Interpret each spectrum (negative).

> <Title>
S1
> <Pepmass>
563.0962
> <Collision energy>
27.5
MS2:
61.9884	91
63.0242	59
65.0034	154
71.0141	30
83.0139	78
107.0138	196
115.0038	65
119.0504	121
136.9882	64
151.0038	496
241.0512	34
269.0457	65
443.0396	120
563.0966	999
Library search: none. Formula candidates: C15H23N4O19-, score 0.28. Fragments with one fitting formula: 115.0038 C4H3O4-, 83.0139 C4H3O2-, 71.0141 C3H3O2-, 63.0242 C5H3-.

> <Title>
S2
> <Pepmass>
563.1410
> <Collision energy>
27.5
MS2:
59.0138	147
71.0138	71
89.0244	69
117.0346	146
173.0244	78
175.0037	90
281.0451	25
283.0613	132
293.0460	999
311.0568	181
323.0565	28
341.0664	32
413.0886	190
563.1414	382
Tentatively O=c1cc(-c2ccc(O)cc2)oc2c(C3OC(CO)C(O)C(O)C3OC3OCC(O)C(O)C3O)c(O)cc(O)c12 or a related isomer (C26H28O14, [M-H]-). Class: Flavonoids. Estimated probability 0.52.
Peak formulas, by exact mass: 59.0138 C2H3O2-; 71.0138 C3H3O2-; 89.0244 C3H5O3-; 117.0346 C8H5O-; 283.0613 C16H11O5-; 293.0460 C17H9O5-; 311.0568 C17H11O6-; 413.0886 C21H17O9-; 563.1414 C26H27O14- (precursor)
Candidates for C26H28O14 [M-H]-, with the chance of each: O=c1cc(-c2ccc(O)cc2)oc2c(C3OC(CO)C(O)C(O)C3OC3OCC(O)C(O)C3O)c(O)cc(O)c12 10%; Isovitexin 2''-O-arabinoside, O=c1cc(-c2ccc(O)cc2)oc2cc(O)c(C3OC(CO)C(O)C(O)C3OC3OCC(O)C(O)C3O)c(O)c12 6%; other 84%

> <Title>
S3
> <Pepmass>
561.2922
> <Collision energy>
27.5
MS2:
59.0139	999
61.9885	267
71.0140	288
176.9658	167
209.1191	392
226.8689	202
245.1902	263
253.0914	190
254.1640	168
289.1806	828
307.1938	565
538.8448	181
Ion formula probably C27H45O12-. Estimated probability 0.64.
Peak formulas, by exact mass: 59.0139 C2H3O2-; 71.0140 C3H3O2-; 209.1191 C12H17O3-; 289.1806 C18H25O3-

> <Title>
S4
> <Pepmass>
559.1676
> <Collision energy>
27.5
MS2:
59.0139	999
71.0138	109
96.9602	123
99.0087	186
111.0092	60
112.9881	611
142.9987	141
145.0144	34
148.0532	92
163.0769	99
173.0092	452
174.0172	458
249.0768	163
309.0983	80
Ion formula probably C24H31O15-. Estimated probability 0.60.
Peak formulas, by exact mass: 59.0139 C2H3O2-; 71.0138 C3H3O2-; 99.0087 C4H3O3-; 111.0092 C5H3O3-; 112.9881 C4HO4-; 142.9987 C5H3O5-; 163.0769 C10H11O2-; 173.0092 C6H5O6-; 174.0172 C6H6O6-•; 249.0768 C13H13O5-; 309.0983 C15H17O7-

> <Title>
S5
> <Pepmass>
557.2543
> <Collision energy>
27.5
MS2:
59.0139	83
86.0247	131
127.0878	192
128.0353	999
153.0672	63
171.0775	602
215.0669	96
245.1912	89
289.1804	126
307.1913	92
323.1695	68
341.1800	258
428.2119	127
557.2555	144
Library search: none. Formula candidates: C26H41N2O9S-, score 0.53. Top candidate: [M-H]- of C26H42N2O9S. Under C26H41N2O9S-: main product ions: 428.2119 C21H34NO6S-, 341.1800 C18H29O4S-, 323.1695 C18H27O3S-, 307.1913 C18H27O4-, 289.1804 C18H25O3-, 245.1912 C17H25O-, 215.0669 C8H11N2O5-, 171.0775 C7H11N2O3-, 153.0672 C7H9N2O2-, 128.0353 C5H6NO3-, 127.0878 C6H11N2O-, 86.0247 C3H4NO2-, 59.0139 C2H3O2-. Neutral losses: C5H7NO3 to 428.2119.

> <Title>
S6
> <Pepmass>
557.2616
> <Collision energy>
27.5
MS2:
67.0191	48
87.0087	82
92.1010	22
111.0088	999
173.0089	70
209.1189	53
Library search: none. Formula candidates: C28H37N4O8-, score 0.13. Fragments with one fitting formula: 111.0088 C5H3O3-, 87.0087 C3H3O3-.

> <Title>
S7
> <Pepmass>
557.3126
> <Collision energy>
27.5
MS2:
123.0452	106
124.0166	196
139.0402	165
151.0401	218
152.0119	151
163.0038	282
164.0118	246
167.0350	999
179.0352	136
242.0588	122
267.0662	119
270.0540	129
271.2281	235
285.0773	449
Ion formula probably C32H45O8-. Estimated probability 0.84.
Peak formulas, by exact mass: 123.0452 C7H7O2-; 124.0166 C6H4O3-•; 139.0402 C7H7O3-; 151.0401 C8H7O3-; 152.0119 C7H4O4-•; 167.0350 C8H7O4-; 179.0352 C9H7O4-; 242.0588 C14H10O4-•; 267.0662 C16H11O4-; 270.0540 C15H10O5-•; 271.2281 C16H31O3-; 285.0773 C16H13O5-

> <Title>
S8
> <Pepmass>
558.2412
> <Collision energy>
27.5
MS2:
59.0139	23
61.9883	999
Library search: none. Formula candidates: C33H37NO5P-, score 0.11.

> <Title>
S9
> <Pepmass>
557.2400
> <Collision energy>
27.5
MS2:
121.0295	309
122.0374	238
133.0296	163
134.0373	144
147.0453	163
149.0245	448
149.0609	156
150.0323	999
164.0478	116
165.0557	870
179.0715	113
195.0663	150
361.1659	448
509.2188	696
Tentatively COc1cc(CC(CO)C(CO)Cc2ccc(OC(CO)C(O)c3ccc(O)c(OC)c3)c(OC)c2)ccc1O or a related isomer (C30H38O10, [M-H]-). Estimated probability 0.51.
Peak formulas, by exact mass: 121.0295 C7H5O2-; 122.0374 C7H6O2-•; 133.0296 C8H5O2-; 134.0373 C8H6O2-•; 147.0453 C9H7O2-; 149.0245 C8H5O3-; 149.0609 C9H9O2-; 150.0323 C8H6O3-•; 164.0478 C9H8O3-•; 165.0557 C9H9O3-; 179.0715 C10H11O3-; 195.0663 C10H11O4-; 361.1659 C20H25O6-; 509.2188 C29H33O8- (loss of CH4O2)
Candidates for C30H38O10 [M-H]-, with the chance of each: COc1cc(CC(CO)C(CO)Cc2ccc(OC(CO)C(O)c3ccc(O)c(OC)c3)c(OC)c2)ccc1O 28%; other 72%

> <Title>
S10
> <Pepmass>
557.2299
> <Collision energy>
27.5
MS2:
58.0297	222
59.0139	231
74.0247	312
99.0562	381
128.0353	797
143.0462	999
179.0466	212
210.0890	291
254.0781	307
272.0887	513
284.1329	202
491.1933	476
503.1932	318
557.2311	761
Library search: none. No confident formula. Fragments with one fitting formula: 143.0462 C5H7N2O3-, 128.0353 C5H6NO3-, 99.0562 C4H7N2O-, 74.0247 C2H4NO2-, 59.0139 C2H3O2-, 58.0297 C2H4NO-. Commonly read as 74.0247 (glycinate), though other structures fit.

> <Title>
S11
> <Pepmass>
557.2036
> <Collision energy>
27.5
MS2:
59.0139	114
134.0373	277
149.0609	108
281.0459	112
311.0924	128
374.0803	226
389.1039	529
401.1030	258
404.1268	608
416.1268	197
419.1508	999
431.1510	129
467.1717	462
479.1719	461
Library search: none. Formula candidates: C30H29N4O7-, score 0.12. Fragments with one fitting formula: 59.0139 C2H3O2-.

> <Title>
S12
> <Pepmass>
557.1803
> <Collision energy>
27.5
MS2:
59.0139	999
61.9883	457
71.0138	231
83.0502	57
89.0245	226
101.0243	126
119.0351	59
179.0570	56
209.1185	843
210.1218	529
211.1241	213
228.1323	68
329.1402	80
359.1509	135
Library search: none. No confident formula. Fragments with one fitting formula: 119.0351 C4H7O4-, 101.0243 C4H5O3-, 89.0245 C3H5O3-, 83.0502 C5H7O-, 71.0138 C3H3O2-, 59.0139 C2H3O2-. Commonly read as 89.0245 (lactate), though other structures fit.

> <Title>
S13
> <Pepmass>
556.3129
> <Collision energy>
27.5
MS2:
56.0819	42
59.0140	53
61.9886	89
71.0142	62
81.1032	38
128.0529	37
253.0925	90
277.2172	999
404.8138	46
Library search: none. Formula candidates: C28H46NO10-, score 0.87. Under C28H46NO10-: assigned ions: 277.2172 C18H29O2-, 253.0925 C9H17O8-, 71.0142 C3H3O2-, 59.0140 C2H3O2-.

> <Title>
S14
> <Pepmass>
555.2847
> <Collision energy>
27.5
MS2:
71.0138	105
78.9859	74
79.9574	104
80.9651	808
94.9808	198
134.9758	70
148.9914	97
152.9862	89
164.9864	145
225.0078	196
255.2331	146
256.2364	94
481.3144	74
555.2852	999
Tentatively the lipid SQMG 16:0 (C25H48O11S, [M-H]-). Estimated probability 0.62.
Peak formulas, by exact mass: 71.0138 C3H3O2-; 78.9859 CH3O2S-; 80.9651 HO3S-; 94.9808 CH3O3S-; 134.9758 C3H3O4S-; 148.9914 C4H5O4S-; 152.9862 C3H5O5S-; 164.9864 C4H5O5S-; 225.0078 C6H9O7S-; 255.2331 C16H31O2-; 555.2852 C25H47O11S- (precursor)

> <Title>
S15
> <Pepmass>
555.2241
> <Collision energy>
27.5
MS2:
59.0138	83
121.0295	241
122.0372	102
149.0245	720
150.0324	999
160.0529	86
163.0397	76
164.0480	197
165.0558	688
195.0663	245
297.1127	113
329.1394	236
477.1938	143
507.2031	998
Tentatively COc1cc(C(O)C(CO)Oc2ccc(C3Oc4c(OC)cc(CCCO)cc4C3CO)cc2OC)ccc1O or a related isomer (C30H36O10, [M-H]-). Estimated probability 0.52.
Peak formulas, by exact mass: 59.0138 C2H3O2-; 121.0295 C7H5O2-; 122.0372 C7H6O2-•; 149.0245 C8H5O3-; 150.0324 C8H6O3-•; 163.0397 C9H7O3-; 164.0480 C9H8O3-•; 165.0558 C9H9O3-; 195.0663 C10H11O4-; 297.1127 C18H17O4-; 329.1394 C19H21O5-; 477.1938 C28H29O7- (loss of C2H6O3); 507.2031 C29H31O8- (loss of CH4O2)
Candidates for C30H36O10 [M-H]-, with the chance of each: COc1cc(C(O)C(CO)Oc2ccc(C3Oc4c(OC)cc(CCCO)cc4C3CO)cc2OC)ccc1O 33%; COc1cc(CC2COC(c3ccc(OC(CO)C(O)c4ccc(O)c(OC)c4)c(OC)c3)C2CO)ccc1O 9%; COc1cc(C(O)C(CO)Oc2ccc(C3c4cc(O)c(OC)cc4CC(CO)C3CO)cc2OC)ccc1O 4%; other 54%

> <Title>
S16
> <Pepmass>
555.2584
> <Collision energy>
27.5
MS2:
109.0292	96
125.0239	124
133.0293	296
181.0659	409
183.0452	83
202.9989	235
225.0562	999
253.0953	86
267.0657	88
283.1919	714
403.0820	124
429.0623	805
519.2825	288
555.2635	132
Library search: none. No confident formula. Neutral losses: HCl to 519.2825.

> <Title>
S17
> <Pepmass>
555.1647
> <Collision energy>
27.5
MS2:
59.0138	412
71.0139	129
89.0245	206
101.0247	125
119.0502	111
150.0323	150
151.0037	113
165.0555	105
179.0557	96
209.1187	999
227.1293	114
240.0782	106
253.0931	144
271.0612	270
Ion formula probably C26H32ClO11-. Estimated probability 0.58.
Peak formulas, by exact mass: 59.0138 C2H3O2-; 71.0139 C3H3O2-; 89.0245 C3H5O3-; 101.0247 C4H5O3-; 119.0502 C8H7O-; 150.0323 C8H6O3-•; 165.0555 C9H9O3-; 179.0557 C6H11O6-; 209.1187 C12H17O3-; 227.1293 C12H19O4-; 253.0931 C9H17O8-; 271.0612 C15H11O5-
Candidates for C26H32O11 [M+Cl]-, with the chance of each: CC12CC(c3ccoc3)OC(=O)C1CCC1(C)C2C2C=CC1(OC1OC(CO)C(O)C(O)C1O)C(=O)O2 29%; other 71%

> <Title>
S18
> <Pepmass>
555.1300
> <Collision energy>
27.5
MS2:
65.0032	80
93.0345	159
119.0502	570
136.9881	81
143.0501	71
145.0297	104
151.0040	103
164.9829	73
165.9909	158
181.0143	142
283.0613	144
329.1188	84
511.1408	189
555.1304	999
Ion C31H23O10-, likely [M-H]- of C31H24O10; structure open. Estimated probability 0.81.
Peak formulas, by exact mass: 65.0032 C4HO-; 93.0345 C6H5O-; 119.0502 C8H7O-; 143.0501 C10H7O-; 145.0297 C9H5O2-; 181.0143 C8H5O5-; 283.0613 C16H11O5-; 329.1188 C22H17O3-; 511.1408 C30H23O8- (loss of CO2); 555.1304 C31H23O10- (precursor)
Candidates for C31H24O10 [M-H]-, with the chance of each: 7-O-Methyltetrahydroochnaflavone, COc1cc(O)c2c(c1)OC(c1ccc(O)c(Oc3ccc(C4CC(=O)c5c(O)cc(O)cc5O4)cc3)c1)CC2=O 14%; COc1ccc(C2CC(=O)c3c(O)cc(O)cc3O2)cc1-c1c(O)cc2c(c1O)C(=O)CC(c1ccc(O)cc1)O2 9%; COc1ccc(C2CC(=O)c3c(O)cc(O)cc3O2)cc1-c1c(O)cc(O)c2c1OC(c1ccc(O)cc1)CC2=O 7%; other 70%

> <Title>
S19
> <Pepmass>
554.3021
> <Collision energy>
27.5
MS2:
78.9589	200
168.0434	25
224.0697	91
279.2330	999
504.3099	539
Probably LPC 18:2, C26H50NO7P, as [M+Cl]-. Estimated probability 0.71.
Peak formulas, by exact mass: 279.2330 C18H31O2-

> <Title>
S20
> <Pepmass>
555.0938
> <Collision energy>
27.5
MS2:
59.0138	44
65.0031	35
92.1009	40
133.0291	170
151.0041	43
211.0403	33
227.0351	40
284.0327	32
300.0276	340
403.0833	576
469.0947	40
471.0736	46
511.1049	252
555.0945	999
Ion C30H19O11-, likely [M-H]- of C30H20O11; structure open. Estimated probability 0.80.
Peak formulas, by exact mass: 59.0138 C2H3O2-; 65.0031 C4HO-; 133.0291 C8H5O2-; 211.0403 C13H7O3-; 227.0351 C13H7O4-; 300.0276 C15H8O7-•; 403.0833 C23H15O7-; 469.0947 C27H17O8- (loss of C3H2O3); 471.0736 C26H15O9- (loss of C4H4O2); 511.1049 C29H19O9- (loss of CO2); 555.0945 C30H19O11- (precursor)
Candidates for C30H20O11 [M-H]-, with the chance of each: O=C1c2c(O)cc(O)cc2OC(c2ccc(O)c(Oc3ccc(-c4cc(=O)c5c(O)cc(O)cc5o4)cc3)c2)C1O 14%; O=C1CC(c2cc(O)c(O)c(-c3c(O)cc4oc(-c5ccc(O)cc5)cc(=O)c4c3O)c2)Oc2cc(O)cc(O)c21 8%; other 78%

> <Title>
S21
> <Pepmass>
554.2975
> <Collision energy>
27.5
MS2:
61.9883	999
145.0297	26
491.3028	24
Ion formula probably C28H44NO10-. Estimated probability 0.53.

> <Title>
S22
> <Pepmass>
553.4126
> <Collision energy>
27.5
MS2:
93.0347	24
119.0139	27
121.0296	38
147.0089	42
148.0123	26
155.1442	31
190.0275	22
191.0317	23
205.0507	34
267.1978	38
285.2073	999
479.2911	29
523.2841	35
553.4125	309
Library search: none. Formula candidates: C32H57O7-, score 0.20.

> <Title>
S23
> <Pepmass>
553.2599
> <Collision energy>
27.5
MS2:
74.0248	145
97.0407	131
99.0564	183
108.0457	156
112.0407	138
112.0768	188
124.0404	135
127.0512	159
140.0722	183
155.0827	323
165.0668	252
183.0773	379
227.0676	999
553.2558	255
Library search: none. No confident formula. Fragments with one fitting formula: 155.0827 C7H11N2O2-, 140.0722 C7H10NO2-, 127.0512 C5H7N2O2-, 124.0404 C6H6NO2-, 112.0768 C6H10NO-, 112.0407 C5H6NO2-, 108.0457 C6H6NO-, 99.0564 C4H7N2O-, 97.0407 C4H5N2O-, 74.0248 C2H4NO2-.

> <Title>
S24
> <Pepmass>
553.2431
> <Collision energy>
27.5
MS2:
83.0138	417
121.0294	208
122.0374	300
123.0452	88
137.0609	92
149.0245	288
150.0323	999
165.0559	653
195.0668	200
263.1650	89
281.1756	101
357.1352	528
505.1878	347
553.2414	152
Ion formula probably C31H37O9-. Estimated probability 0.60.
Peak formulas, by exact mass: 83.0138 C4H3O2-; 121.0294 C7H5O2-; 122.0374 C7H6O2-•; 123.0452 C7H7O2-; 137.0609 C8H9O2-; 149.0245 C8H5O3-; 150.0323 C8H6O3-•; 165.0559 C9H9O3-; 195.0668 C10H11O4-; 263.1650 C16H23O3-; 281.1756 C16H25O4-; 357.1352 C20H21O6-; 505.1878 C29H29O8- (loss of C2H8O); 553.2414 C31H37O9- (precursor)

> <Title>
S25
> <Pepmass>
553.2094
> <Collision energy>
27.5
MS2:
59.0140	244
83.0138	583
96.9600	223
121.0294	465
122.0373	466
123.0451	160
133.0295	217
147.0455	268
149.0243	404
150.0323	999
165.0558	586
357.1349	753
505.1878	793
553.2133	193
Tentatively Lappaol E, COc1cc(CC2C(=O)OCC2Cc2ccc(OC(CO)C(O)c3ccc(O)c(OC)c3)c(OC)c2)ccc1O or a related isomer (C30H34O10, [M-H]-). Class: Furanoid lignans. Estimated probability 0.51.
Peak formulas, by exact mass: 59.0140 C2H3O2-; 83.0138 C4H3O2-; 121.0294 C7H5O2-; 122.0373 C7H6O2-•; 123.0451 C7H7O2-; 133.0295 C8H5O2-; 147.0455 C9H7O2-; 149.0243 C8H5O3-; 150.0323 C8H6O3-•; 165.0558 C9H9O3-; 357.1349 C20H21O6-; 505.1878 C29H29O8- (loss of CH4O2); 553.2133 C30H33O10- (precursor)

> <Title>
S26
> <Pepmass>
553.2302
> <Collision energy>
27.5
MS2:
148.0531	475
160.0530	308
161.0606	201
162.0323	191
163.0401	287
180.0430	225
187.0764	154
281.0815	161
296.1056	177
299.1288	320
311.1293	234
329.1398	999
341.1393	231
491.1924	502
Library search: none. Formula candidates: C27H37O12-, score 0.61. Top candidate: [M-H]- of C27H38O12. Under C27H37O12-: fragments: 491.1924 C25H31O10-, 341.1393 C20H21O5-, 329.1398 C19H21O5-, 311.1293 C19H19O4-, 299.1288 C18H19O4-, 281.0815 C17H13O4-, 187.0764 C12H11O2-, 163.0401 C9H7O3-, 161.0606 C10H9O2-.

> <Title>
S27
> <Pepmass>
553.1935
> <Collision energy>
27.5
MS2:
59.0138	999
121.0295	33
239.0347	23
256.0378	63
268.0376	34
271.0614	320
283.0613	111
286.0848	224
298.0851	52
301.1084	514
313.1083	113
Ion C26H33O13-, likely [M+CH3COO]- of C24H30O11; structure open. Estimated probability 0.86.
Peak formulas, by exact mass: 59.0138 C2H3O2-; 271.0614 C15H11O5-; 283.0613 C16H11O5-; 286.0848 C16H14O5-•; 301.1084 C17H17O5-; 313.1083 C18H17O5-

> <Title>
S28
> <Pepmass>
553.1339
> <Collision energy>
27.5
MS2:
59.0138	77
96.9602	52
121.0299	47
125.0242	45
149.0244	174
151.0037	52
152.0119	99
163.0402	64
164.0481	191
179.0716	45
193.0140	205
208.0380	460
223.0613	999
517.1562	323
Ion formula probably C22H30ClO14-. Estimated probability 0.84.
Peak formulas, by exact mass: 59.0138 C2H3O2-; 121.0299 C7H5O2-; 125.0242 C6H5O3-; 149.0244 C8H5O3-; 163.0402 C9H7O3-; 164.0481 C9H8O3-•; 179.0716 C10H11O3-; 193.0140 C9H5O5-; 208.0380 C10H8O5-•; 223.0613 C11H11O5-; 517.1562 C22H29O14- (loss of HCl)

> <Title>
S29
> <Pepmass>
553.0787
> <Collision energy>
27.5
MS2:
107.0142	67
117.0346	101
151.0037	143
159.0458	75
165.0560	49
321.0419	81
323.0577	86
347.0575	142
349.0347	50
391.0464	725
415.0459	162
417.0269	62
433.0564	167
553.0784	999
Ion C30H17O11-, likely [M-H]- of C30H18O11; structure open. Class: Flavonoids. Estimated probability 0.97.
Peak formulas, by exact mass: 117.0346 C8H5O-; 159.0458 C10H7O2-; 347.0575 C20H11O6-; 391.0464 C21H11O8-; 433.0564 C23H13O9-; 553.0784 C30H17O11- (precursor)
Candidates for C30H18O11 [M-H]-, with the chance of each: O=c1cc(-c2ccc(O)c(O)c2-c2c(O)cc(O)c3c(=O)cc(-c4ccc(O)cc4)oc23)oc2cc(O)cc(O)c12 7%; Hydroxyamentoflavone, O=c1cc(-c2cc(O)c(O)c(-c3c(O)cc(O)c4c(=O)cc(-c5ccc(O)cc5)oc34)c2)oc2cc(O)cc(O)c12 4%; other 89%

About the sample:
Study organism: Cycas revoluta
MS platform: Q Exactive
Data set: Reference metabolome of Cycas revoluta, several tissues, redundant spectra removed
